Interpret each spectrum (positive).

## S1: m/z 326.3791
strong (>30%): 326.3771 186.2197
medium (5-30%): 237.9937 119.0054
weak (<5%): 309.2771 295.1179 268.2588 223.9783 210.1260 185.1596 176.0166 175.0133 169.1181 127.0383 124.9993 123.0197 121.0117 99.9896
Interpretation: [M]+ of C22H48N; a weak lead is Didecyl-dimethylammonium, CCCCCCCCCC[N+](C)(C)CCCCCCCCCC or something close to it. Likely class: Organonitrogen compounds. Elutes at 492 s.
Chance of each structure for C22H48N [M]+: Didecyl-dimethylammonium, CCCCCCCCCC[N+](C)(C)CCCCCCCCCC 0.33; other 0.67
Assigned peaks: 186.2197: C12H28N+; 326.3771: C22H48N+ precursor

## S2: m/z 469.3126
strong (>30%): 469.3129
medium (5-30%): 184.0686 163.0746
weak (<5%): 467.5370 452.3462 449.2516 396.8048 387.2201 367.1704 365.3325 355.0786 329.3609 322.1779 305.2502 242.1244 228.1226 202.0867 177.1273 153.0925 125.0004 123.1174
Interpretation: Best ion formula, uncertain: C24H46NaO7+. Another ion of the same compound would help confirm this. Elutes at 505 s.

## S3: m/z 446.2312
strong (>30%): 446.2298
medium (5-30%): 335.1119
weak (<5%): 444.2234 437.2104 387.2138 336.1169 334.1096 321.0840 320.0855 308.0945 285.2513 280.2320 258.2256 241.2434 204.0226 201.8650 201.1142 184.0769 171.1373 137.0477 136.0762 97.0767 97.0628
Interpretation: Fragments with one fitting formula: 136.0762 C8H10NO+, 97.0767 C5H9N2+. No confident formula. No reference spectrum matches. Elutes at 507 s.

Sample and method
Acquired on: impact
This injection: time: 72 h; medium: Cordwell artificial sputum medium; setting: static 24-well plate, 37 C; run type: medium control
Study: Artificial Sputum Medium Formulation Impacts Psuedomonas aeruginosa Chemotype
